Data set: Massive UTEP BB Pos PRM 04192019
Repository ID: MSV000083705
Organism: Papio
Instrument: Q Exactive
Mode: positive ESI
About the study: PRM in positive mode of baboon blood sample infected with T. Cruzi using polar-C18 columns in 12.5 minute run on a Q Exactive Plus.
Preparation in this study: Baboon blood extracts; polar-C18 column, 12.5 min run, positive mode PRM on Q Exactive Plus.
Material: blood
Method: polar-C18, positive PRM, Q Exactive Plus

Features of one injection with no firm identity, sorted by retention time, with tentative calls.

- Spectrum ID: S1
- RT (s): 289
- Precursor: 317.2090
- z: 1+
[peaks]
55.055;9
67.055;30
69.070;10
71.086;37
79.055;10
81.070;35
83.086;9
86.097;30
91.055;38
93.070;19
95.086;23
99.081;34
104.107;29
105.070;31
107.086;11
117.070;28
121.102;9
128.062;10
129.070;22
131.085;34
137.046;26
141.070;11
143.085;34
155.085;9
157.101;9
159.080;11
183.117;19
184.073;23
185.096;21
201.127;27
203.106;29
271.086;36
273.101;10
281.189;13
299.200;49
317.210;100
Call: Losses from the precursor: H2O to 299.200, 2 H2O to 281.189. Fragments with one fitting formula: 121.102 C9H13+, 107.086 C8H11+, 105.070 C8H9+, 104.107 C5H14NO+, 95.086 C7H11+, 93.070 C7H9+, 91.055 C7H7+, 86.097 C5H12N+, 83.086 C6H11+, 81.070 C6H9+, 79.055 C6H7+, 71.086 C5H11+, 69.070 C5H9+, 67.055 C5H7+, 55.055 C4H7+. Possible markers: 104.107 (choline), 91.055 (benzyl or tropylium). Candidate ion formulas, none certain: C15H29N2O5+ 0.48.

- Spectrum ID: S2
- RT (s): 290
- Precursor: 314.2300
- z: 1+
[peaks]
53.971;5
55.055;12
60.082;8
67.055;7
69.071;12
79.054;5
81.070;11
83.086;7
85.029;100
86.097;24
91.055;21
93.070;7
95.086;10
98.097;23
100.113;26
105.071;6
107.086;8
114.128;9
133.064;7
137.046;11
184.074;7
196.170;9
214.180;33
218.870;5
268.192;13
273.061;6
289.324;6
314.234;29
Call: Best ion formula, uncertain: C17H32NO4+. This scan alone may not settle the call. Estimated probability 0.63.
Peak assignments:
55.055: C4H7+
60.082: C3H10N+
67.055: C5H7+
69.071: C5H9+
79.054: C6H7+
81.070: C6H9+
83.086: C6H11+
85.029: C4H5O2+
86.097: C5H12N+
91.055: C7H7+
93.070: C7H9+
95.086: C7H11+
98.097: C6H12N+
100.113: C6H14N+
105.071: C8H9+
107.086: C8H11+
114.128: C7H16N+
133.064: C9H9O+ (loss of C8H23NO3)
196.170: C12H22NO+ (loss of C5H10O3)
214.180: C12H24NO2+ (loss of C5H8O2)
268.192: C15H26NO3+ (loss of C2H6O)
314.234: C17H32NO4+ (precursor)

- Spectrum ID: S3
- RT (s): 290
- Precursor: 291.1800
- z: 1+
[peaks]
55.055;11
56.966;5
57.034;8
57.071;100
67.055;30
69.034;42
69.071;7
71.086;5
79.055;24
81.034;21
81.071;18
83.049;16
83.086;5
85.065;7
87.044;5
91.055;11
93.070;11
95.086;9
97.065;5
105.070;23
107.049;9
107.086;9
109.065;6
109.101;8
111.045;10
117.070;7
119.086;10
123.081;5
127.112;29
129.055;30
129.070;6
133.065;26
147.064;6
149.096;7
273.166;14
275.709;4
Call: Ion C14H27O6+, likely [M+H]+ of C14H26O6; structure open. Estimated probability 0.87.
Peak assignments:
55.055: C4H7+
57.034: C3H5O+
57.071: C4H9+
67.055: C5H7+
69.034: C4H5O+
69.071: C5H9+
71.086: C5H11+
79.055: C6H7+
81.034: C5H5O+
81.071: C6H9+
83.049: C5H7O+
83.086: C6H11+
85.065: C5H9O+
87.044: C4H7O2+
91.055: C7H7+
93.070: C7H9+ (loss of C7H18O6)
95.086: C7H11+ (loss of C7H16O6)
97.065: C6H9O+ (loss of C8H18O5)
105.070: C8H9+ (loss of C6H18O6)
107.049: C7H7O+ (loss of C7H20O5)
107.086: C8H11+ (loss of C6H16O6)
109.065: C7H9O+ (loss of C7H18O5)
109.101: C8H13+ (loss of C6H14O6)
111.045: C6H7O2+ (loss of C8H20O4)
117.070: C9H9+ (loss of C5H18O6)
119.086: C9H11+ (loss of C5H16O6)
123.081: C8H11O+ (loss of C6H16O5)
127.112: C8H15O+ (loss of C6H12O5)
129.055: C6H9O3+ (loss of C8H18O3)
129.070: C10H9+ (loss of C4H18O6)
133.065: C9H9O+ (loss of C5H18O5)
147.064: C6H11O4+ (loss of C8H16O2)
149.096: C10H13O+ (loss of C4H14O5)

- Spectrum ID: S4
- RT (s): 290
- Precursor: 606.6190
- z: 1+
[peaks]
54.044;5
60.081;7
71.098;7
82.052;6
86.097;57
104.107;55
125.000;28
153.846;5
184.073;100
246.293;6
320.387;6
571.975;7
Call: Fragments with one fitting formula: 104.107 C5H14NO+, 86.097 C5H12N+, 60.081 C3H10N+. Possible markers: 104.107 (choline).

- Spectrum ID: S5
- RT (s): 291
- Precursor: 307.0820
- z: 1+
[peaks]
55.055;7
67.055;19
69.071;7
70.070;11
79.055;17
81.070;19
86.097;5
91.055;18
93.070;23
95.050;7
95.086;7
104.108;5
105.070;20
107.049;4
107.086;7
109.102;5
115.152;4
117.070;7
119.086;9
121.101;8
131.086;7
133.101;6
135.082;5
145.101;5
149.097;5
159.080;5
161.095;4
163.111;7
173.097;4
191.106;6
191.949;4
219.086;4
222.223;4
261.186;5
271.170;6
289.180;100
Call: Best ion formula, uncertain: C15H15O7+. This spectrum alone may not be enough to confirm it. Estimated probability 0.57.
Peak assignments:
55.055: C4H7+
67.055: C5H7+
69.071: C5H9+
79.055: C6H7+
81.070: C6H9+
91.055: C7H7+
93.070: C7H9+
95.050: C6H7O+
95.086: C7H11+
105.070: C8H9+
107.049: C7H7O+
107.086: C8H11+ (loss of C7H4O7)
117.070: C9H9+ (loss of C6H6O7)
119.086: C9H11+ (loss of C6H4O7)
131.086: C10H11+ (loss of C5H4O7)
135.082: C9H11O+ (loss of C6H4O6)
145.101: C11H13+ (loss of C4H2O7)
159.080: C11H11O+ (loss of C4H4O6)
191.106: C12H15O2+ (loss of C3O5)

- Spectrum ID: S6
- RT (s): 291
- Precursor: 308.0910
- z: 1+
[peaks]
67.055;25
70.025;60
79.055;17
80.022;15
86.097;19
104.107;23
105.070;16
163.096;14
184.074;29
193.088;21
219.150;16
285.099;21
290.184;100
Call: Fragments with one fitting formula: 104.107 C5H14NO+, 86.097 C5H12N+, 79.055 C6H7+, 67.055 C5H7+. Possible markers: 104.107 (choline).

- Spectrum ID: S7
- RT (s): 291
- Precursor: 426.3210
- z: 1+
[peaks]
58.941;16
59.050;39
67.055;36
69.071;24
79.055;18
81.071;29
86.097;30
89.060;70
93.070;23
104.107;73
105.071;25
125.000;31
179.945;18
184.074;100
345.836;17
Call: Fragments with one fitting formula: 105.071 C8H9+, 104.107 C5H14NO+, 93.070 C7H9+, 89.060 C4H9O2+, 86.097 C5H12N+, 81.071 C6H9+, 79.055 C6H7+, 69.071 C5H9+, 67.055 C5H7+, 59.050 C3H7O+. Possible markers: 104.107 (choline), 89.060 (polyethylene glycol unit).

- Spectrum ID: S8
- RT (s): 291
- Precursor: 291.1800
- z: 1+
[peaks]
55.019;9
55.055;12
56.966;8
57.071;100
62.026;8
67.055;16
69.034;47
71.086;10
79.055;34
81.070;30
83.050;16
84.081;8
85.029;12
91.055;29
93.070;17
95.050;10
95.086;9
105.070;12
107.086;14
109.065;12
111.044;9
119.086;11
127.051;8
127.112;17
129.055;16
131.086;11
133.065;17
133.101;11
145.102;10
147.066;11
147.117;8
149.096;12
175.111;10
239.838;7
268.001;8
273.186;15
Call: Ion C14H27O6+, likely [M+H]+ of C14H26O6; structure open. Estimated probability 0.80.
Peak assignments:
55.019: C3H3O+
55.055: C4H7+
57.071: C4H9+
67.055: C5H7+
69.034: C4H5O+
71.086: C5H11+
79.055: C6H7+
81.070: C6H9+
83.050: C5H7O+
85.029: C4H5O2+
91.055: C7H7+
93.070: C7H9+ (loss of C7H18O6)
95.050: C6H7O+ (loss of C8H20O5)
95.086: C7H11+ (loss of C7H16O6)
105.070: C8H9+ (loss of C6H18O6)
107.086: C8H11+ (loss of C6H16O6)
109.065: C7H9O+ (loss of C7H18O5)
111.044: C6H7O2+ (loss of C8H20O4)
119.086: C9H11+ (loss of C5H16O6)
127.112: C8H15O+ (loss of C6H12O5)
129.055: C6H9O3+ (loss of C8H18O3)
131.086: C10H11+ (loss of C4H16O6)
133.065: C9H9O+ (loss of C5H18O5)
133.101: C10H13+ (loss of C4H14O6)
145.102: C11H13+ (loss of C3H14O6)
147.066: C6H11O4+ (loss of C8H16O2)
147.117: C11H15+ (loss of C3H12O6)
149.096: C10H13O+ (loss of C4H14O5)
175.111: C12H15O+ (loss of C2H12O5)
